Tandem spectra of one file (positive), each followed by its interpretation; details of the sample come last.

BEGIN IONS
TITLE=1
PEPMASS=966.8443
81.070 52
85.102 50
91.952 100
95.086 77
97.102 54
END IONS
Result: Best ion formula, uncertain: C62H112NO6+. tR 1275 s. CE 27.5.
Peak assignments: 97.102: C7H13+; 95.086: C7H11+; 85.102: C6H13+; 81.070: C6H9+

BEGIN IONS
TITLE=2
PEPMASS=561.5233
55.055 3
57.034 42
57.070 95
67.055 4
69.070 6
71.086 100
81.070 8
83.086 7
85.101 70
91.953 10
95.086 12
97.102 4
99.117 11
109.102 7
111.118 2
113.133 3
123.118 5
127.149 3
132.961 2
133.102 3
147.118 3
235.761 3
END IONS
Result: Best ion formula, uncertain: C37H69O3+. This ion alone may not settle the call. tR 1280 s. CE 27.5.
Peak assignments: 123.118: C9H15+; 109.102: C8H13+; 99.117: C7H15+; 97.102: C7H13+; 95.086: C7H11+; 85.101: C6H13+; 83.086: C6H11+; 81.070: C6H9+; 71.086: C5H11+; 69.070: C5H9+; 57.070: C4H9+; 57.034: C3H5O+

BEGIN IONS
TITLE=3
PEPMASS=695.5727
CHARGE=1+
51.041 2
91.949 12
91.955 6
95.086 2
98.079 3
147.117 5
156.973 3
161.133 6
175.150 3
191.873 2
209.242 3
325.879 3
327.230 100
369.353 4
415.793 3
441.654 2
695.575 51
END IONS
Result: A weak lead: CE 20:4, C47H76O2, [M+Na]+. tR 1282 s. CE 27.5.
Peak assignments: 695.575: precursor; 161.133: C12H17+; 147.117: C11H15+

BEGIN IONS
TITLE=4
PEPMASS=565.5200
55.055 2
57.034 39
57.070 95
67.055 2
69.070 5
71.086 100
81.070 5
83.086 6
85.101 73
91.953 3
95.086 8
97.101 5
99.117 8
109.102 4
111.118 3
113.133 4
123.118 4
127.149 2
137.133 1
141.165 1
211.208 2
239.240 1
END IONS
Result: Best ion formula, uncertain: C36H69O4+. The spectrum may be mixed. tR 1280 s. CE 27.5.
Peak assignments: 109.102: C8H13+; 99.117: C7H15+; 97.101: C7H13+; 95.086: C7H11+; 85.101: C6H13+; 83.086: C6H11+; 81.070: C6H9+; 71.086: C5H11+; 69.070: C5H9+; 57.070: C4H9+; 57.034: C3H5O+

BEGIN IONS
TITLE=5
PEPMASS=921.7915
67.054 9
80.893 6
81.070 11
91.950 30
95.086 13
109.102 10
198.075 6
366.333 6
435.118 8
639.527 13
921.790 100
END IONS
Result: Best ion formula, uncertain: C60H105O6+. tR 1275 s. CE 27.5.

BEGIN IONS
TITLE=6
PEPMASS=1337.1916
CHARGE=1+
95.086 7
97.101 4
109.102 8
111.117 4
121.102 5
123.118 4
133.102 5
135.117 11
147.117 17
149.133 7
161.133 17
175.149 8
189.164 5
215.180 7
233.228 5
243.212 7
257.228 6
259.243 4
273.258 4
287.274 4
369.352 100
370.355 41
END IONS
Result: Small ions: 161.133 C12H17+, 149.133 C11H17+, 147.117 C11H15+, 135.117 C10H15+, 133.102 C10H13+, 121.102 C9H13+, 109.102 C8H13+, 95.086 C7H11+. tR 1280 s. CE 27.5.

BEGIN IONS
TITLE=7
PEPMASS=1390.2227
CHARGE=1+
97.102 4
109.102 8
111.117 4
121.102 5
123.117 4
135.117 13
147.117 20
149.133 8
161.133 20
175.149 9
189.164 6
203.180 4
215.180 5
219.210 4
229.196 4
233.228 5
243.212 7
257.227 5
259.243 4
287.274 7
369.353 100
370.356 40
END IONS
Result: Small ions: 161.133 C12H17+, 149.133 C11H17+, 147.117 C11H15+, 135.117 C10H15+, 121.102 C9H13+, 109.102 C8H13+. tR 1282 s. CE 27.5.

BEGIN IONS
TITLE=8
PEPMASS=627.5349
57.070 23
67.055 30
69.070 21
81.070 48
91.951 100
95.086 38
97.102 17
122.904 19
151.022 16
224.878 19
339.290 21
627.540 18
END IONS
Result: Best ion formula, uncertain: C41H71O4+. This scan alone may not settle the call. tR 1275 s. CE 27.5.
Peak assignments: 627.540: precursor; 339.290: C21H39O3+; 97.102: C7H13+; 95.086: C7H11+; 81.070: C6H9+; 69.070: C5H9+; 67.055: C5H7+; 57.070: C4H9+

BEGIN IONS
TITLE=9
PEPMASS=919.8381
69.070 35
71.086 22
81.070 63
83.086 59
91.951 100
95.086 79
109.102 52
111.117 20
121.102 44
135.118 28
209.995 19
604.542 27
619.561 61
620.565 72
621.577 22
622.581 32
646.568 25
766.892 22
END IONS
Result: Small ions: 135.118 C10H15+, 121.102 C9H13+, 111.117 C8H15+, 109.102 C8H13+, 95.086 C7H11+, 83.086 C6H11+, 81.070 C6H9+, 71.086 C5H11+, 69.070 C5H9+. tR 1275 s. CE 27.5.

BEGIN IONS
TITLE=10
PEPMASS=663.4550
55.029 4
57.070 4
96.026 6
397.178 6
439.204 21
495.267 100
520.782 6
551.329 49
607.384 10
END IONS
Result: [M+H]+ of C42H63O4P; probably Tris(2,4-di-tert-butylphenyl)phosphate, CC(C)(C)c1ccc(OP(=O)(Oc2ccc(C(C)(C)C)cc2C(C)(C)C)Oc2ccc(C(C)(C)C)cc2C(C)(C)C)c(C(C)(C)C)c1 or a near isomer. Likely class: Organic phosphoric acids and derivatives. tR 1278 s. CE 27.5.
Structure candidates for C42H63O4P [M+H]+, most likely first: Tris(2,4-di-tert-butylphenyl)phosphate, CC(C)(C)c1ccc(OP(=O)(Oc2ccc(C(C)(C)C)cc2C(C)(C)C)Oc2ccc(C(C)(C)C)cc2C(C)(C)C)c(C(C)(C)C)c1 0.49; tris(3,5-ditert-butylphenyl) phosphate, CC(C)(C)c1cc(OP(=O)(Oc2cc(C(C)(C)C)cc(C(C)(C)C)c2)Oc2cc(C(C)(C)C)cc(C(C)(C)C)c2)cc(C(C)(C)C)c1 0.04; none of these 0.47
Peak assignments: 551.329: C34H48O4P+ (loss of C8H16); 495.267: C30H40O4P+ (loss of C12H24); 439.204: C26H32O4P+; 57.070: C4H9+

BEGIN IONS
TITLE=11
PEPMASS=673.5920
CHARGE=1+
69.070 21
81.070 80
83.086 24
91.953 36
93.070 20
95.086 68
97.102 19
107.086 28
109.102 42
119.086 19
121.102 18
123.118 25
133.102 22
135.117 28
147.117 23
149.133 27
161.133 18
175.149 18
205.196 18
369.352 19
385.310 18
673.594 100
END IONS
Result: Likely the lipid CE 20:4 (C47H76O2, [M+H]+). tR 1283 s. CE 27.5.
Peak assignments: 673.594: precursor; 385.310: C26H41O2+; 369.352: C27H45+; 205.196: C15H25+; 175.149: C13H19+; 161.133: C12H17+; 149.133: C11H17+; 147.117: C11H15+; 135.117: C10H15+; 133.102: C10H13+; 123.118: C9H15+; 121.102: C9H13+; 119.086: C9H11+; 109.102: C8H13+; 107.086: C8H11+; 97.102: C7H13+; 95.086: C7H11+; 93.070: C7H9+; 83.086: C6H11+; 81.070: C6H9+; 69.070: C5H9+

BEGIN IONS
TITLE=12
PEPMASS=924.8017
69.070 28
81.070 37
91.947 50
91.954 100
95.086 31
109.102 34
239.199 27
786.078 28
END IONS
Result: Composition C57H107NNaO6+; not identified further. This ion alone may not settle the call. tR 1281 s. CE 27.5.

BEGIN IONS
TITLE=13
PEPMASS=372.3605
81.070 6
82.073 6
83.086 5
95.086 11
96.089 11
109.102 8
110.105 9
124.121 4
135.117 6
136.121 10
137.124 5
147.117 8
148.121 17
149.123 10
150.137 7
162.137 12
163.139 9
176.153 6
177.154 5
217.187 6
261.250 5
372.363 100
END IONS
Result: Small ions: 147.117 C11H15+, 135.117 C10H15+, 109.102 C8H13+, 95.086 C7H11+, 83.086 C6H11+, 81.070 C6H9+. tR 1277 s. CE 27.5.

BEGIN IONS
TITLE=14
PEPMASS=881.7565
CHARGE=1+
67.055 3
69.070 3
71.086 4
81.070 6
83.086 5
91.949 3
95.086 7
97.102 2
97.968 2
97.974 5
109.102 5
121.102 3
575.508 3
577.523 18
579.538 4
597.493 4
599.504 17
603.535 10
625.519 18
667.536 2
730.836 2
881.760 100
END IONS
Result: Ion C55H102NaO6+, likely [M+Na]+ of C55H102O6; structure open. Likely class: Glycerolipids. tR 1277 s. CE 27.5.
Peak assignments: 881.760: precursor; 625.519: C39H70NaO4+; 575.508: C37H67O4+; 121.102: C9H13+; 109.102: C8H13+; 97.102: C7H13+; 95.086: C7H11+; 83.086: C6H11+; 81.070: C6H9+; 71.086: C5H11+; 69.070: C5H9+; 67.055: C5H7+

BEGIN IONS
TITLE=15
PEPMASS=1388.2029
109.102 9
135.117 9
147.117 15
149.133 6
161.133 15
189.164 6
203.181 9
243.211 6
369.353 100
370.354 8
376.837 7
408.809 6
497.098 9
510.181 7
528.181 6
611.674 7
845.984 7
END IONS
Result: Small ions: 161.133 C12H17+, 149.133 C11H17+, 147.117 C11H15+, 135.117 C10H15+, 109.102 C8H13+. tR 1281 s. CE 27.5.

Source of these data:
Acquired on: Thermo Q Exactive Orbitrap
Study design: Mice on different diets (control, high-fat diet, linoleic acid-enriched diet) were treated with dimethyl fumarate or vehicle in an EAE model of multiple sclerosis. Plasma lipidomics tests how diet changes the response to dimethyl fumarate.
Run type: pooled QC
Run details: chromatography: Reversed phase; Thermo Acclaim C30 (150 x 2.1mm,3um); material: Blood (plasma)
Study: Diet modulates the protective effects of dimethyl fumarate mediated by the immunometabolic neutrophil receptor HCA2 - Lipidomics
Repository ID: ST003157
